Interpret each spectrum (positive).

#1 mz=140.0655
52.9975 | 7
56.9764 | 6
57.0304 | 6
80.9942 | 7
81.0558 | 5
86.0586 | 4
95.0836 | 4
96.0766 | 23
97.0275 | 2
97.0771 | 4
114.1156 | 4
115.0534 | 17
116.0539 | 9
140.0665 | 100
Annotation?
Neutral losses: CO2 to 96.0766. Low-mass fragments fit 86.0586 C4H8NO+. Formula: undetermined. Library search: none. RT = 69 s

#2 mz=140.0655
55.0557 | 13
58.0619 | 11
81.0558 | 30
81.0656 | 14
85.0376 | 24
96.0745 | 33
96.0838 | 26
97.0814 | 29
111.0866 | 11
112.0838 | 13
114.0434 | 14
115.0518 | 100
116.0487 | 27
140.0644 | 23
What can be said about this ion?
Formula: undetermined. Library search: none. RT = 69 s

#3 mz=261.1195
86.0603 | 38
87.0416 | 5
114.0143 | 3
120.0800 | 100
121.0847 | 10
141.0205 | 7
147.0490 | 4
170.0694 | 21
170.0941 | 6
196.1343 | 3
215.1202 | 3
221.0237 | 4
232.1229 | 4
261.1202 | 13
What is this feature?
Tentatively cyclo(Phe-4-Hyp), O=C1C(Cc2ccccc2)N=C(O)C2CC(O)CN12 (C14H16N2O3, [M+H]+). Likely class: Carboxylic acids and derivatives. RT = 70 s.
Ranked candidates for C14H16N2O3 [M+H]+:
- 0.70 cyclo(Phe-4-Hyp), O=C1C(Cc2ccccc2)N=C(O)C2CC(O)CN12
- 0.10 cyclo(-L-Phe-D-6-Hyp), O=C1C(Cc2ccccc2)N=C(O)C2(O)CCCN12
- 0.20 not listed

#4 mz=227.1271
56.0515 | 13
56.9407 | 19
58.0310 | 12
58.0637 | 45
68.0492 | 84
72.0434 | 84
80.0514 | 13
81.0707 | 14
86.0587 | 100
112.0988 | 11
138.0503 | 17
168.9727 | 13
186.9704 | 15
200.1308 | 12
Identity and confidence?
Neutral losses: C6H10O4 to 81.0707. Best ion formula, uncertain: C12H19O4+. Another ion of the same compound would help confirm this. Much of the strong signal is not assigned to this ion. RT = 71 s

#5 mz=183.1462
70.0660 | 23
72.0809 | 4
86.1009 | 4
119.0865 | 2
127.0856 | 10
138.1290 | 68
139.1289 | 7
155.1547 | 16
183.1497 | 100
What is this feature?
Low-mass fragments fit 72.0809 C4H10N+. Formula: undetermined. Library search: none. RT = 74 s

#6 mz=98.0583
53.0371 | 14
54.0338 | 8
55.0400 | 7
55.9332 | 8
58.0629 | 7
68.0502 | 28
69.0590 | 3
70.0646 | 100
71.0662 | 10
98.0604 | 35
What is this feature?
Neutral losses: CO to 70.0646, CH3NO to 53.0371. Low-mass fragments fit 70.0646 C4H8N+, 54.0338 C3H4N+. Commonly read as 70.0646 (proline immonium), though other structures fit. Formula: undetermined. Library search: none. RT = 74 s

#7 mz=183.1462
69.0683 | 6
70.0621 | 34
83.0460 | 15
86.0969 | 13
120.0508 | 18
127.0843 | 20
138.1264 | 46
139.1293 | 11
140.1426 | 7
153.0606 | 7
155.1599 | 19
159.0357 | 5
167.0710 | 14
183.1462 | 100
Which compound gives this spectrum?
Neutral losses: C4H8 to 127.0843. Low-mass fragments fit 86.0969 C5H12N+, 69.0683 C5H9+. Commonly read as 86.0969 (leucine or isoleucine immonium), though other structures fit. Formula: undetermined. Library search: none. RT = 75 s

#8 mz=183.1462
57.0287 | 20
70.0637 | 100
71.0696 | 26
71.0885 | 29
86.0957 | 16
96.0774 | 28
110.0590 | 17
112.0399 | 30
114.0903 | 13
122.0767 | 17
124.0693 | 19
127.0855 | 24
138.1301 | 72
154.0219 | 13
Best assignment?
Low-mass fragments fit 86.0957 C5H12N+, 70.0637 C4H8N+. Commonly read as 86.0957 (leucine or isoleucine immonium), 70.0637 (proline immonium), though other structures fit. Formula: undetermined. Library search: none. RT = 75 s

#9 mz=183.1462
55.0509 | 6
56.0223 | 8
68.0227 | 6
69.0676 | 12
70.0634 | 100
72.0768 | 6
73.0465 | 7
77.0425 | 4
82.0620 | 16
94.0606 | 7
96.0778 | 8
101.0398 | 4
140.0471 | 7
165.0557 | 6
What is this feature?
Low-mass fragments fit 70.0634 C4H8N+. Commonly read as 70.0634 (proline immonium), though other structures fit. Formula: undetermined. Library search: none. RT = 75 s

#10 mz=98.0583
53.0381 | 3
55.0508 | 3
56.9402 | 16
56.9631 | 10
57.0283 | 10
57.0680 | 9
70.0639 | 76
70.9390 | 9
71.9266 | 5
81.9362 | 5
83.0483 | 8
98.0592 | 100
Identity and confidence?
Neutral losses: CO to 70.0639. Low-mass fragments fit 70.0639 C4H8N+. Commonly read as 70.0639 (proline immonium), though other structures fit. Formula: undetermined. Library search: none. RT = 75 s

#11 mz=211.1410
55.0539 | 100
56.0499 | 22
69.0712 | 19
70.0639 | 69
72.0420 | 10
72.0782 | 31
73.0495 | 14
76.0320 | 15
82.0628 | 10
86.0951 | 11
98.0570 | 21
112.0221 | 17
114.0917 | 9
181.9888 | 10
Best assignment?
C11H19N2O2+; most likely C11H18N2O2 as [M+H]+. No structure assigned. This scan alone may not settle the call. RT = 77 s.
Ranked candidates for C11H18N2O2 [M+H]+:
- 0.14 Cyclo(proline-leucine), CC(C)CC1NC(=O)C2CCCN2C1=O
- 0.86 not listed

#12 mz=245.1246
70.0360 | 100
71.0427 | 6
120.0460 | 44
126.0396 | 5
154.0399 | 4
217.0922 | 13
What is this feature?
Neutral losses: C2H4 to 217.0922. Best ion formula, uncertain: C12H18N2NaO2+. Another ion of the same compound would help confirm this. RT = 78 s

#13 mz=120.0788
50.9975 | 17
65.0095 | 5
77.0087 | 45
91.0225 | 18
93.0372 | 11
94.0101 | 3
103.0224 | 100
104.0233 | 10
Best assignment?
Best ion formula, uncertain: C6H11NNa+. Another ion of the same compound would help confirm this. Much of the strong signal is not assigned to this ion. RT = 78 s

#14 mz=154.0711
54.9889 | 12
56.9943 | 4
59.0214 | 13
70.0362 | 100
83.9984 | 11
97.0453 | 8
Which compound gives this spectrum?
Best ion formula, uncertain: C5H8N5O+. This scan alone may not settle the call. Much of the strong signal is not assigned to this ion. RT = 78 s

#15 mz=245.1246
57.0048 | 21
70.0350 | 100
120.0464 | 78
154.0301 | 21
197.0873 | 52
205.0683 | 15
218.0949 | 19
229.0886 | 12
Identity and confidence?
Best ion formula, uncertain: C12H18N2NaO2+. Another ion of the same compound would help confirm this. RT = 79 s

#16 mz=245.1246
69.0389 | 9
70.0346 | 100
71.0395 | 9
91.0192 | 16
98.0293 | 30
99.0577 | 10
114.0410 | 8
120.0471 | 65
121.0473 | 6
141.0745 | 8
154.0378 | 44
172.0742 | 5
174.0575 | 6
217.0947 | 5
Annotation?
Best ion formula, uncertain: C12H18N2NaO2+. Another ion of the same compound would help confirm this. Much of the strong signal is not assigned to this ion. RT = 79 s

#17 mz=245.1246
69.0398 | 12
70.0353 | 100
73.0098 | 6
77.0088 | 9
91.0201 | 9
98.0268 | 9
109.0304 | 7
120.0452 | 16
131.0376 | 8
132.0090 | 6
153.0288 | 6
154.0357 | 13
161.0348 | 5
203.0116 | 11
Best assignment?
Best ion formula, uncertain: C12H18N2NaO2+. Another ion of the same compound would help confirm this. Much of the strong signal is not assigned to this ion. RT = 79 s

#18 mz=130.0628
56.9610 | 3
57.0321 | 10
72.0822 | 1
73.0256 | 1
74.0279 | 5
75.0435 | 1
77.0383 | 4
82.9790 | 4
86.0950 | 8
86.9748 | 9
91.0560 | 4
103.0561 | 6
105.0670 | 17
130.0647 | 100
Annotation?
Low-mass fragments fit 75.0435 C3H7O2+, 57.0321 C3H5O+. Formula: undetermined. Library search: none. RT = 81 s

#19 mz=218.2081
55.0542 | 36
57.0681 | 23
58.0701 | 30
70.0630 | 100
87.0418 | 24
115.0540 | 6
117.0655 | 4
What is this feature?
Low-mass fragments fit 57.0681 C4H9+. Formula: undetermined. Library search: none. RT = 83 s

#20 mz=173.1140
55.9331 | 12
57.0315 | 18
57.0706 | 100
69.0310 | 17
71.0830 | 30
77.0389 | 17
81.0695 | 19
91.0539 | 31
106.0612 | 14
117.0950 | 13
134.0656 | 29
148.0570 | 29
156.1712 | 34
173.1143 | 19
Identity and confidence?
Formula: undetermined. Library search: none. RT = 83 s

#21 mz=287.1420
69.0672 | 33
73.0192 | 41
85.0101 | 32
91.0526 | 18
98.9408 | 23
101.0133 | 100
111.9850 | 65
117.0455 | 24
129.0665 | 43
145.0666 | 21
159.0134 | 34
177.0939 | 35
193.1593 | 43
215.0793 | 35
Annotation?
Ranked ion formulas (unconfirmed): C13H23N2O3S+ 0.27. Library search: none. RT = 85 s

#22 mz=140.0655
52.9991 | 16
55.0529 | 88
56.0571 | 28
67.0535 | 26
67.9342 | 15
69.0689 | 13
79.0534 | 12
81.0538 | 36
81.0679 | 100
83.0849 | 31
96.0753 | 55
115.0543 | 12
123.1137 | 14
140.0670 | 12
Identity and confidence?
Neutral losses: CO2 to 96.0753. Low-mass fragments fit 69.0689 C5H9+, 55.0529 C4H7+. Formula: undetermined. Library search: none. RT = 87 s

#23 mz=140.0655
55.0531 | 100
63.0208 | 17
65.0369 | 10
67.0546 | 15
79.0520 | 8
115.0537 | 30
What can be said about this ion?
Low-mass fragments fit 67.0546 C5H7+, 55.0531 C4H7+. Formula: undetermined. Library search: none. RT = 87 s

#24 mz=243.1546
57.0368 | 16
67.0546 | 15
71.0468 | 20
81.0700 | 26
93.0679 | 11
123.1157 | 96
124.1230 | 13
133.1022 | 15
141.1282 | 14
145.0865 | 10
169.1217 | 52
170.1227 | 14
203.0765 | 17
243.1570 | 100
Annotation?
Low-mass fragments fit 141.1282 C9H17O+, 81.0700 C6H9+, 67.0546 C5H7+. Formula: undetermined. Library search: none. RT = 88 s

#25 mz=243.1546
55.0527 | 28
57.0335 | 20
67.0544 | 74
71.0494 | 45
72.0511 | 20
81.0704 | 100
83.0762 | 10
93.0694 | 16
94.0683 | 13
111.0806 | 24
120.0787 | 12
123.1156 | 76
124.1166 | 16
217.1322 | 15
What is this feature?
Low-mass fragments fit 81.0704 C6H9+, 67.0544 C5H7+, 57.0335 C3H5O+. Formula: undetermined. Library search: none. RT = 88 s

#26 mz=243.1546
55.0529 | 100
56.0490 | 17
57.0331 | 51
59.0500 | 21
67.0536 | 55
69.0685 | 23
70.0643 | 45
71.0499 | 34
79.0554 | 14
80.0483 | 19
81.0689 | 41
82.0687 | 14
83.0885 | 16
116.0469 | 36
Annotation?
Low-mass fragments fit 79.0554 C6H7+, 59.0500 C3H7O+, 57.0331 C3H5O+. Formula: undetermined. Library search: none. RT = 88 s

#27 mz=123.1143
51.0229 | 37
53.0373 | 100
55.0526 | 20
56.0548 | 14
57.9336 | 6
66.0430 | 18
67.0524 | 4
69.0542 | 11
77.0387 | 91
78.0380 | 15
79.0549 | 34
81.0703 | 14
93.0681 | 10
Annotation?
Neutral losses: C5H8 to 55.0526. Low-mass fragments fit 55.0526 C4H7+. Formula: undetermined. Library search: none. RT = 89 s

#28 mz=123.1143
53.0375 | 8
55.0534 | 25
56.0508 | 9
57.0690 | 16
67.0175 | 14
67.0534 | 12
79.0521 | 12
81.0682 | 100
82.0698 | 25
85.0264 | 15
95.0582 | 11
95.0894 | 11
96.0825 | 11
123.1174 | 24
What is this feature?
Neutral losses: C3H6 to 81.0682. Low-mass fragments fit 57.0690 C4H9+, 55.0534 C4H7+. Formula: undetermined. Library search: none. RT = 90 s

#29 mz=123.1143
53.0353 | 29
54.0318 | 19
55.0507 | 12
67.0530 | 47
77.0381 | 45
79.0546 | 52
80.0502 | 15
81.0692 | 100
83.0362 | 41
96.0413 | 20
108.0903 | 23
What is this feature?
Neutral losses: C4H8 to 67.0530. Formula: undetermined. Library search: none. RT = 90 s

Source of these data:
Sample origin: Antarctic bacteria
Acquired on: Agilent QTOF
Dataset: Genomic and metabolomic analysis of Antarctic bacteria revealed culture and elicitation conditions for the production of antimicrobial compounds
Keywords: Metabolome, Antarctic, Bacteria
